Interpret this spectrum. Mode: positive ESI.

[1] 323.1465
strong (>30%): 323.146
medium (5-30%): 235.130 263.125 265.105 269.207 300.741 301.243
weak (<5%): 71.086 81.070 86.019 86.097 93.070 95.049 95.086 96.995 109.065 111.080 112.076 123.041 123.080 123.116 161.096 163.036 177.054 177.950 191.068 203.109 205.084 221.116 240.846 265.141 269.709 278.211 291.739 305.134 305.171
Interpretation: Precursor loses C2H4O2 to 263.125. Small ions: 123.116 C9H15+, 123.080 C8H11O+, 112.076 C6H10NO+, 111.080 C7H11O+, 109.065 C7H9O+, 95.086 C7H11+, 95.049 C6H7O+, 93.070 C7H9+, 86.097 C5H12N+, 81.070 C6H9+, 71.086 C5H11+. Retention time: 9.2 min.

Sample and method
Instrument: Q Exactive
Study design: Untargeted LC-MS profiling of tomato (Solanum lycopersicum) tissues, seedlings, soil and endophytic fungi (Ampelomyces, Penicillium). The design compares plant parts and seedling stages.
Run type: blank
Method: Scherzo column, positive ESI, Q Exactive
Data set: Tomato Endophyte Positive Mode
